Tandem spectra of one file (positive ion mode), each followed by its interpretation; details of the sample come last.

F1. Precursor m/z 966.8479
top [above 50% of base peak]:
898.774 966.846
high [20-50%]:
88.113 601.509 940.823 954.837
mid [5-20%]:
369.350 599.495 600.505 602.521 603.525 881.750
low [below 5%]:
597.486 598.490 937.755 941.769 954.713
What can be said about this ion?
Tentative composition C62H112NO6+. A better scan would help confirm this. (p = 0.75). tR 10.1 min.
Peaks:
  m/z 369.350 C27H45+
  m/z 597.486 C39H65O4+
  m/z 601.509 C38H67NO4+•
  m/z 881.750 C56H99NO6+•
  m/z 898.774 C61H102O4+•
  m/z 966.846 precursor

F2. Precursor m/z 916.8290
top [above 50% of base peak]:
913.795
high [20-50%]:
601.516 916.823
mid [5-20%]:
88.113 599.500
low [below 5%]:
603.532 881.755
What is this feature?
Tentative composition C58H110NO6+. Some main peaks are unassigned, so the spectrum may be mixed. tR 10.3 min.

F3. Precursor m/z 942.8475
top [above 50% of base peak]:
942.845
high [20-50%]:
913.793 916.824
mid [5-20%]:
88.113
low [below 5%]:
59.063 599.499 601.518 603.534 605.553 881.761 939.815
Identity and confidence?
Tentative composition C60H112NO6+. A better scan would help confirm this. tR 10.3 min.

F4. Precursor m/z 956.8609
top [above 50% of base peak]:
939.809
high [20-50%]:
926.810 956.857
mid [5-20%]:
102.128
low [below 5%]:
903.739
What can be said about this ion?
Tentative composition C61H114NO6+. Some main peaks are unassigned, so the spectrum may be mixed. tR 10.3 min.

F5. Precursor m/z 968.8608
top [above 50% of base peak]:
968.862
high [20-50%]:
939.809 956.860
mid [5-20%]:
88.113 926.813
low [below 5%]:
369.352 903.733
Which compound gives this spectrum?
Tentative composition C62H114NO6+. tR 10.3 min.

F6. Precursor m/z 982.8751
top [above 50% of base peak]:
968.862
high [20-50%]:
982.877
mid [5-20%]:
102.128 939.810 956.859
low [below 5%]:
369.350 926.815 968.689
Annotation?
Tentative composition C63H116NO6+. A better scan would help confirm this. (p = 0.84). tR 10.3 min.
Peaks:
  m/z 956.859 C61H114NO6+
  m/z 968.862 C62H114NO6+
  m/z 982.877 precursor

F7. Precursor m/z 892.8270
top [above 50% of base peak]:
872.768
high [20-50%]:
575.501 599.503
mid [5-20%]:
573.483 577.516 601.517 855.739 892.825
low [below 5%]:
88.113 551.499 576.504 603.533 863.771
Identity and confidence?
The ion is C56H110NO6+. A better scan would help confirm this. Some main peaks are unassigned, so the spectrum may be mixed. tR 10.4 min.

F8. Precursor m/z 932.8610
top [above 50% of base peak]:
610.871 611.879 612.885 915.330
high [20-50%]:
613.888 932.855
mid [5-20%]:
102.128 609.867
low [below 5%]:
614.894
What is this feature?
Tentative composition C59H114NO6+. A better scan would help confirm this. Some main peaks are unassigned, so the spectrum may be mixed. tR 10.5 min.

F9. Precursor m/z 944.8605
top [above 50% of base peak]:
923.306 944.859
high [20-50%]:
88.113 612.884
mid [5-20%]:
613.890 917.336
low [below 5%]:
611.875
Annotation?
Tentative composition C60H114NO6+. Another ion of the same compound would help confirm this. Some main peaks are unassigned, so the spectrum may be mixed. tR 10.5 min.

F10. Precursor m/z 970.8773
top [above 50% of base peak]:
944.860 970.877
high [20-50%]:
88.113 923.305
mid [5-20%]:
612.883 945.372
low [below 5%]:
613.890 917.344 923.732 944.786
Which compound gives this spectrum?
Tentative composition C62H116NO6+. A better scan would help confirm this. tR 10.5 min.

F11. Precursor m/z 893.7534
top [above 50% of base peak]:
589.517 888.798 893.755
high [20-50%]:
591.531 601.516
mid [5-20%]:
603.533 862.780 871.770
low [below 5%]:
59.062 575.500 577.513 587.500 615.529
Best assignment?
The ion is C56H102NaO6+. Another ion of the same compound would help confirm this. (p = 0.98). tR 10.6 min.
Peaks:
  m/z 615.529 C38H72NaO4+
  m/z 893.755 precursor

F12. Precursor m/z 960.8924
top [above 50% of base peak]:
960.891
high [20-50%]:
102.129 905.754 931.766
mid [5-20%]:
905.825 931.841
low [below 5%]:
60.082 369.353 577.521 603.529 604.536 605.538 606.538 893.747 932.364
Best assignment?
Tentative composition C61H118NO6+. A better scan would help confirm this. tR 10.6 min.

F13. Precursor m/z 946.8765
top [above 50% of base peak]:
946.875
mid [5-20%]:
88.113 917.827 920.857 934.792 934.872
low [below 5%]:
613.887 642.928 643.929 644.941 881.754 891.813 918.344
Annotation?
Tentative composition C60H116NO6+. A better scan would help confirm this. tR 10.7 min.

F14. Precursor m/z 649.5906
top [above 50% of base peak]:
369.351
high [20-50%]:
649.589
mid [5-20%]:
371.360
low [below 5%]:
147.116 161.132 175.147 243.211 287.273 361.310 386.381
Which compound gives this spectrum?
Tentatively the lipid CE 18:2 (C45H76O2, [M+H]+). (p = 0.56). tR 10.8 min.
Peaks:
  m/z 369.351 C27H45+
  m/z 649.589 precursor

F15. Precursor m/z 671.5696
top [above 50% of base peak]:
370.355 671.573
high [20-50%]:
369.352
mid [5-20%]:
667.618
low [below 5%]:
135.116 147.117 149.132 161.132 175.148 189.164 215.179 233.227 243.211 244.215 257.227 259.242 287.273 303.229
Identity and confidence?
Tentatively the lipid CE 18:2 (C45H76O2, [M+Na]+). (p = 0.52). tR 10.8 min.
Peaks:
  m/z 147.117 C11H15+
  m/z 161.132 C12H17+
  m/z 303.229 C18H32NaO2+
  m/z 369.352 C27H45+
  m/z 671.573 precursor

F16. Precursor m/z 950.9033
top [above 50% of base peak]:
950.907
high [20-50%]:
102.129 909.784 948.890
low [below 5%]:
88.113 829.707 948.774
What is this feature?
Tentative composition C60H120NO6+. A better scan would help confirm this. tR 10.9 min.

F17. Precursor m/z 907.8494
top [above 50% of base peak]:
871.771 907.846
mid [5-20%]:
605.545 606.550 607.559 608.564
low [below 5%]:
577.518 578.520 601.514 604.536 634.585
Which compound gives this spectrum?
Tentative composition C57H112NO6+. The selected precursor is its M+1 isotope peak. tR 11.0 min.

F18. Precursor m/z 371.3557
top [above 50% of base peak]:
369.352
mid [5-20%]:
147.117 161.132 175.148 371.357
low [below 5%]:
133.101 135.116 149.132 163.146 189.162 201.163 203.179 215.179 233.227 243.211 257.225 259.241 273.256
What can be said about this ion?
By mass alone: 161.132 C12H17+, 147.117 C11H15+. No formula scored well. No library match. tR 11.0 min.

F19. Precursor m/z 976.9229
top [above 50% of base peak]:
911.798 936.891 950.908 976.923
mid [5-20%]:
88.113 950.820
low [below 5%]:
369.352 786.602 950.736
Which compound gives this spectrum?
Tentative composition C62H122NO6+. (p = 0.61). tR 11.1 min.
Peaks:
  m/z 369.352 C27H45+
  m/z 936.891 C59H118NO6+
  m/z 950.908 C60H120NO6+
  m/z 976.923 precursor

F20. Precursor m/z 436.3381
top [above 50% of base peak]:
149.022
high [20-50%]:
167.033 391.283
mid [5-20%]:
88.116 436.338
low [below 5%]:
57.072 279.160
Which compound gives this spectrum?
Tentative composition C26H46NO4+. A better scan would help confirm this. Some main peaks are unassigned, so the spectrum may be mixed. tR 11.1 min.

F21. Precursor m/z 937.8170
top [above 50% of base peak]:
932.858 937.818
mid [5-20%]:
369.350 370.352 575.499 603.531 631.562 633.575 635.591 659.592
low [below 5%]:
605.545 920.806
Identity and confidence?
Tentative composition C59H110NaO6+. tR 11.2 min.

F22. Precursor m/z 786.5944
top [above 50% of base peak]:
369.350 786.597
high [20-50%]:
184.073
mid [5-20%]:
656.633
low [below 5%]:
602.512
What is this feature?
Tentative composition C44H85NO8P+. A better scan would help confirm this. (p = 0.57). tR 11.2 min.
Peaks:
  m/z 184.073 C5H15NO4P+
  m/z 369.350 C27H45+
  m/z 786.597 precursor

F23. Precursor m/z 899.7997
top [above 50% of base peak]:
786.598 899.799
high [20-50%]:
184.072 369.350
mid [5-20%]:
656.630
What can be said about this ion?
The ion is C56H108NaO6+. Another ion of the same compound would help confirm this. tR 11.2 min.

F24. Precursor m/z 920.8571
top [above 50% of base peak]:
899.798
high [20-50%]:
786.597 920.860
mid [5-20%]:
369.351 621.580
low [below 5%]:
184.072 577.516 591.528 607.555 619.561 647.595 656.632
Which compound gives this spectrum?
The ion is C58H114NO6+. A better scan would help confirm this. Some main peaks are unassigned, so the spectrum may be mixed. tR 11.2 min.

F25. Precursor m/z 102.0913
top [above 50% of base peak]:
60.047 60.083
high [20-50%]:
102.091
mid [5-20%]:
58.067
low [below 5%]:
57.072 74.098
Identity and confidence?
Tentative composition C5H12NO+. tR 11.3 min.

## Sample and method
Species: Homo sapiens
Run details: material: plasma
Study: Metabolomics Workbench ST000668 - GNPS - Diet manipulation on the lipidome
Keywords: Metabolomics Workbench, ST000668, MS analysis
